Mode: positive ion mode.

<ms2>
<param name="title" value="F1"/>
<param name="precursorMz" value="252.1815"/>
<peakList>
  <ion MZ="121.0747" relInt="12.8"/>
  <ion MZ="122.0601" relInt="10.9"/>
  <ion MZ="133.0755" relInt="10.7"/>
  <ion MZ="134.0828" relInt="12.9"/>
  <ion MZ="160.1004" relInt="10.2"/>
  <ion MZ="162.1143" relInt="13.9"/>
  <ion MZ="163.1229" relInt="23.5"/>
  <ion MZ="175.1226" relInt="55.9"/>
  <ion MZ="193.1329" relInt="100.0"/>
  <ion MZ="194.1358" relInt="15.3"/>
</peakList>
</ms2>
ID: Ion C12H22N5O+, likely [M+H]+ of C12H21N5O; structure open. Estimated probability 0.90. Observed at 224 s.
Peaks:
- m/z 121.0747 C7H9N2+
- m/z 122.0601 C7H8NO+
- m/z 133.0755 C8H9N2+
- m/z 134.0828 C8H10N2+•
- m/z 162.1143 C10H14N2+•
- m/z 163.1229 C10H15N2+
- m/z 175.1226 C11H15N2+
- m/z 193.1329 C11H17N2O+

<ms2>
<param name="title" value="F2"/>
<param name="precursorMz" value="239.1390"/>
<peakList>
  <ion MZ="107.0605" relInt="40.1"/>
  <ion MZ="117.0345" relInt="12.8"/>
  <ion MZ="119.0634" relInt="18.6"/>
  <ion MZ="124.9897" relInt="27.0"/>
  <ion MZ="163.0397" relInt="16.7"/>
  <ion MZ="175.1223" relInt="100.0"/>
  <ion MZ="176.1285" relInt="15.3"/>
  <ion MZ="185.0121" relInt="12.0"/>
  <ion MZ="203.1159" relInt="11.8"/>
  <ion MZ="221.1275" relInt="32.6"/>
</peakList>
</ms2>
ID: Ion C12H19N2O3+, likely [M+H]+ of C12H18N2O3; structure open. Estimated probability 0.83. Observed at 248 s.
Peaks:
- m/z 107.0605 C6H7N2+
- m/z 175.1223 C11H15N2+
- m/z 221.1275 C12H17N2O2+

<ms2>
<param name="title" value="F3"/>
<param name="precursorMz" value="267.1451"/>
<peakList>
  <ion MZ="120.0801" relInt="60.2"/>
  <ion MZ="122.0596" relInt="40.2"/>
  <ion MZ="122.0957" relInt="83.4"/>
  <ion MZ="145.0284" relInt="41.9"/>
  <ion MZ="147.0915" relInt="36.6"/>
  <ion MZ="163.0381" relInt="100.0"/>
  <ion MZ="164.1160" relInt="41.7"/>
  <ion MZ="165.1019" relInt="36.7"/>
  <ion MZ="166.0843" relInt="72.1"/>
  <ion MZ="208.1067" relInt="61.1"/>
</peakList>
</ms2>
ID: Ion C12H19N4O3+, likely [M+H]+ of C12H18N4O3; structure open. A better scan would help confirm this. Estimated probability 0.72. Observed at 209 s.
Peaks:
- m/z 120.0801 C8H10N+
- m/z 122.0596 C7H8NO+
- m/z 122.0957 C8H12N+
- m/z 145.0284 C9H5O2+
- m/z 147.0915 C9H11N2+
- m/z 163.0381 C9H7O3+
- m/z 165.1019 C9H13N2O+
- m/z 166.0843 C7H10N4O+•
- m/z 208.1067 C10H14N3O2+

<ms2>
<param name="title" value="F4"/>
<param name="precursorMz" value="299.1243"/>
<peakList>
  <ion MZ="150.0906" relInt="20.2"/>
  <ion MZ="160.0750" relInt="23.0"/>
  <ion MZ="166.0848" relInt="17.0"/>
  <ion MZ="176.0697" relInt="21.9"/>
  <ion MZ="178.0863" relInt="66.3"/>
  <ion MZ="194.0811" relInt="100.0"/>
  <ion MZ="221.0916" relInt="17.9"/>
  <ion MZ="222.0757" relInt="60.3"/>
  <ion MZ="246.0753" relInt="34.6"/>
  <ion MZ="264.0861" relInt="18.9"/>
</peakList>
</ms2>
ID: Tentative composition C13H19N2O6+. Estimated probability 0.81. Observed at 206 s.
Peaks:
- m/z 150.0906 C9H12NO+
- m/z 160.0750 C10H10NO+
- m/z 176.0697 C10H10NO2+
- m/z 178.0863 C10H12NO2+
- m/z 194.0811 C10H12NO3+
- m/z 221.0916 C11H13N2O3+
- m/z 222.0757 C11H12NO4+
- m/z 246.0753 C13H12NO4+
- m/z 264.0861 C13H14NO5+

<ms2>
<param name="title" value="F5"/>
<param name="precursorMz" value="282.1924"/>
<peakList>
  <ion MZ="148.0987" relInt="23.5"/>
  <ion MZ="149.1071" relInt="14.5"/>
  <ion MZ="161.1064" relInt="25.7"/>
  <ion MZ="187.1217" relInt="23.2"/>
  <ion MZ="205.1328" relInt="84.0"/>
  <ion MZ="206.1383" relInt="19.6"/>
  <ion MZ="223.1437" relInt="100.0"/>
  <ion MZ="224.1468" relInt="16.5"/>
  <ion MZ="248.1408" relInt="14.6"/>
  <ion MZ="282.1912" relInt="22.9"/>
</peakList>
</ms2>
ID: Tentative composition C13H24N5O2+. Estimated probability 0.65. Observed at 210 s.
Peaks:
- m/z 148.0987 C9H12N2+•
- m/z 149.1071 C9H13N2+
- m/z 161.1064 C10H13N2+
- m/z 187.1217 C12H15N2+
- m/z 205.1328 C12H17N2O+
- m/z 223.1437 C12H19N2O2+
- m/z 282.1912 C13H24N5O2+ precursor

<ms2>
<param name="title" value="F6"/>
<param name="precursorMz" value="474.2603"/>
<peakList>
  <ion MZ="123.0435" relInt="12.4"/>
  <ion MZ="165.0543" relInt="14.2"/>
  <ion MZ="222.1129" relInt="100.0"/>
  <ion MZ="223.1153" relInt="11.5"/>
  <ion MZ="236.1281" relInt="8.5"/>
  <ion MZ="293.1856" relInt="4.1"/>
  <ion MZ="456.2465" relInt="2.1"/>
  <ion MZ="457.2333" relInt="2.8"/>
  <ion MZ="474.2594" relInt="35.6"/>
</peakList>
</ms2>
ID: Likely Di-dihydrocaffeoyl spermidine, O=C(CCc1ccc(O)c(O)c1)NCCCCNCCCNC(=O)CCc1ccc(O)c(O)c1 (C25H35N3O6, [M+H]+). Likely class: Phenols. Estimated probability 0.81. Observed at 256 s.
Structure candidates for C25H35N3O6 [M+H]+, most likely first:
- Di-dihydrocaffeoyl spermidine, O=C(CCc1ccc(O)c(O)c1)NCCCCNCCCNC(=O)CCc1ccc(O)c(O)c1 81%
- NCCCCN(CCCNC(=O)CCc1ccc(O)c(O)c1)C(=O)CCc1ccc(O)c(O)c1 6%
- NCCCNCCCCN(C(=O)CCc1ccc(O)c(O)c1)C(=O)CCc1ccc(O)c(O)c1 3%
- NCCCN(CCCCNC(=O)CCc1ccc(O)c(O)c1)C(=O)CCc1ccc(O)c(O)c1 3%
- other 7%
Peaks:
- m/z 123.0435 C7H7O2+ (*Cc1ccc(O)c(O)c1)
- m/z 165.0543 C9H9O3+ (*C(=O)CCc1ccc(O)c(O)c1)
- m/z 222.1129 C12H16NO3+ (*CCCNC(=O)CCc1ccc(O)c(O)c1)
- m/z 236.1281 C13H18NO3+ (*CCCCNC(=O)CCc1ccc(O)c(O)c1)
- m/z 293.1856 C16H25N2O3+
- m/z 474.2594 C25H36N3O6+ precursor

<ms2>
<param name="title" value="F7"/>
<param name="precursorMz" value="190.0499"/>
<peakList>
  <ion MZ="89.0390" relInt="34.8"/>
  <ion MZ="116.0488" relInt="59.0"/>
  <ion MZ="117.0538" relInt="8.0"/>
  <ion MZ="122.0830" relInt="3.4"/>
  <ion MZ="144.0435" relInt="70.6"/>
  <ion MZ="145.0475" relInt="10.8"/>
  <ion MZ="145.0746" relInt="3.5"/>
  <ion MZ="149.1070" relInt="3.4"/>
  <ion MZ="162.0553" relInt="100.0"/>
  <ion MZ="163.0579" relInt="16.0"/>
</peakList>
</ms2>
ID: Likely Kynurenic acid, O=C(O)c1cc(=O)c2ccccc2[nH]1 (C10H7NO3, [M+H]+). Likely class: Quinolines and derivatives. Estimated probability 0.75. Observed at 224 s.
Structure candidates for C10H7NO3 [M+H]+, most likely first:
- Kynurenic acid, O=C(O)c1cc(=O)c2ccccc2[nH]1 75%
- 8-hydroxy-2-quinolinecarboxylic acid, O=C(O)c1ccc2cccc(O)c2n1 5%
- other 20%
Peaks:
- m/z 89.0390 C7H5+
- m/z 116.0488 C8H6N+
- m/z 144.0435 C9H6NO+
- m/z 162.0553 C9H8NO2+

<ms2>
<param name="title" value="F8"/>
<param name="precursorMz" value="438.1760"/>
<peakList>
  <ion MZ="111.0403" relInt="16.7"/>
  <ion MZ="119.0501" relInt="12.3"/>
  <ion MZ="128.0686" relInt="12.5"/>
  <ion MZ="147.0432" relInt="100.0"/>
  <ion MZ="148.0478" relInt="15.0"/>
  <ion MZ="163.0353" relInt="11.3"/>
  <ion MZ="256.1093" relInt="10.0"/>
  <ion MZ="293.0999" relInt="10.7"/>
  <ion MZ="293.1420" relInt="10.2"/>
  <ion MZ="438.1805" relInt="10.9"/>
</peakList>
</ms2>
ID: Tentative composition C21H28NO9+. A better scan would help confirm this. Estimated probability 0.80. Observed at 262 s.
Peaks:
- m/z 147.0432 C9H7O2+
- m/z 256.1093 C16H16O3+•
- m/z 293.0999 C15H17O6+

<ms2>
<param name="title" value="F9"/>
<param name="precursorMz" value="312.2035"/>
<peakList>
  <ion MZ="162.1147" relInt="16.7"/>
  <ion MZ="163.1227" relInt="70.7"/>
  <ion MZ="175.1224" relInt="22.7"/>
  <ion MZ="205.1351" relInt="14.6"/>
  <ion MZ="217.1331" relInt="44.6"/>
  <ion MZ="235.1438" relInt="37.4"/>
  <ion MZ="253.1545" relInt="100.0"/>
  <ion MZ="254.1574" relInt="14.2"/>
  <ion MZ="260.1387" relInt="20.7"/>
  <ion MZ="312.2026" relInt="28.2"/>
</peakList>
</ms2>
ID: Tentative composition C14H26N5O3+. Estimated probability 0.59. Observed at 206 s.
Peaks:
- m/z 162.1147 C10H14N2+•
- m/z 163.1227 C10H15N2+
- m/z 175.1224 C11H15N2+
- m/z 217.1331 C13H17N2O+
- m/z 235.1438 C13H19N2O2+
- m/z 253.1545 C13H21N2O3+
- m/z 312.2026 C14H26N5O3+ precursor

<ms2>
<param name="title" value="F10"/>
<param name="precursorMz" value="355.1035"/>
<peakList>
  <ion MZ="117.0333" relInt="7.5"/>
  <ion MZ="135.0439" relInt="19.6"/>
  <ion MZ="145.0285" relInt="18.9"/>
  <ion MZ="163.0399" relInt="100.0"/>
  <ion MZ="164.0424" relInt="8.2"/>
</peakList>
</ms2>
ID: Tentative composition C16H19O9+. This ion alone may not settle the call. Observed at 244 s.

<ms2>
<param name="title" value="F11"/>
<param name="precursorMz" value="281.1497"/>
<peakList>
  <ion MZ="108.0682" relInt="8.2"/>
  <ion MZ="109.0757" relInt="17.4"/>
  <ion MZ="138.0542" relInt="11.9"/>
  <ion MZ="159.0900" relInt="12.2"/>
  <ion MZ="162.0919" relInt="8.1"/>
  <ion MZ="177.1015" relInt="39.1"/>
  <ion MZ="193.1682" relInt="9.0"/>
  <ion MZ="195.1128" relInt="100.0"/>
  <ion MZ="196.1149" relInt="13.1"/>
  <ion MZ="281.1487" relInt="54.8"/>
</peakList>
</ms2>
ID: Tentative composition C14H21N2O4+. Estimated probability 0.65. Observed at 225 s.
Peaks:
- m/z 109.0757 C6H9N2+
- m/z 138.0542 C7H8NO2+
- m/z 177.1015 C10H13N2O+
- m/z 195.1128 C10H15N2O2+
- m/z 281.1487 C14H21N2O4+ precursor

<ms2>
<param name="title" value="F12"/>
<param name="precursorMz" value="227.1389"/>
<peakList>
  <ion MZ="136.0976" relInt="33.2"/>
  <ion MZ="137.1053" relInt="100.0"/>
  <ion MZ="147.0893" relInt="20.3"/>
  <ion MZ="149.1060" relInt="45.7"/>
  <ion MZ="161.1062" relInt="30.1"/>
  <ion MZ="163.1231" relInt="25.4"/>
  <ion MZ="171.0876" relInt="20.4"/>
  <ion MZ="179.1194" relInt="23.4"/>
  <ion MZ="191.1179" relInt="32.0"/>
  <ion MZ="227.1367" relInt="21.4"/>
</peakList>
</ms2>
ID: Tentative composition C11H19N2O3+. Observed at 234 s.

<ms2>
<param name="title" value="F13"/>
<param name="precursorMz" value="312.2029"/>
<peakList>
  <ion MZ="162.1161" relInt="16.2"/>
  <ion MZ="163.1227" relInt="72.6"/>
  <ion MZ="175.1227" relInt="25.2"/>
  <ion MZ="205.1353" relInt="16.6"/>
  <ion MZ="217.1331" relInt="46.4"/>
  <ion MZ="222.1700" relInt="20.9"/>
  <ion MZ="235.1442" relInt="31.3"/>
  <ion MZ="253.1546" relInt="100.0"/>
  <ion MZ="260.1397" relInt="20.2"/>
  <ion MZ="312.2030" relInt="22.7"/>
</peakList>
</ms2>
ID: Tentative composition C14H26N5O3+. Estimated probability 0.59. Observed at 208 s.
Peaks:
- m/z 163.1227 C10H15N2+
- m/z 175.1227 C11H15N2+
- m/z 217.1331 C13H17N2O+
- m/z 222.1700 C11H20N5+
- m/z 235.1442 C13H19N2O2+
- m/z 253.1546 C13H21N2O3+
- m/z 312.2030 C14H26N5O3+ precursor

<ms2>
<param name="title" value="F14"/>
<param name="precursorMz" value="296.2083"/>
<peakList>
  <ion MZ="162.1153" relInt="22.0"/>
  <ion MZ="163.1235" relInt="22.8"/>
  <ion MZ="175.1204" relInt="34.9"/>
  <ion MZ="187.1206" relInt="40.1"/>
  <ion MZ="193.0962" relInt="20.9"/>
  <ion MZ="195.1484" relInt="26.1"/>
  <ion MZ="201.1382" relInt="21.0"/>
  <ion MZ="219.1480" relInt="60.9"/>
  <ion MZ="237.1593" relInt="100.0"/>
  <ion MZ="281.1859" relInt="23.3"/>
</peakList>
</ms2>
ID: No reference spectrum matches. No confident formula. Observed at 232 s.

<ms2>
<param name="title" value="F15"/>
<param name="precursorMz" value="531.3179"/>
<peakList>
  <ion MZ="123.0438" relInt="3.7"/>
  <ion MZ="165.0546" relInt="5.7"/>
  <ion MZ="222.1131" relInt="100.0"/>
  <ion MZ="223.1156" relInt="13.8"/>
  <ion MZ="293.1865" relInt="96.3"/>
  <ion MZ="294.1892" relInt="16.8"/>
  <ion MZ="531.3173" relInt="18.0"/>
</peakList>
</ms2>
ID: Likely Kukoamine A, O=C(CCc1ccc(O)c(O)c1)NCCCNCCCCNCCCNC(=O)CCc1ccc(O)c(O)c1 (C28H42N4O6, [M+H]+). Observed at 232 s.

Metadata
Sample origin: Solanum tuberosum
Instrument: maXis Impact
Study design: Metabolites of potato tubers were profiled by C18 LC-MS/MS in positive mode. Six potato types with white, red or purple flesh were compared after six processing methods (raw, baked, fried, chipped, microwaved, steamed), with three replicates each.
This injection: method: C18 reversed-phase, positive polarity, maXis Impact; flesh color: Purple; treatment: Fries; strain: Purple Majesty; material: potato tuber
Study: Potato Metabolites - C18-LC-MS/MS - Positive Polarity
Tags: Potato metabolites
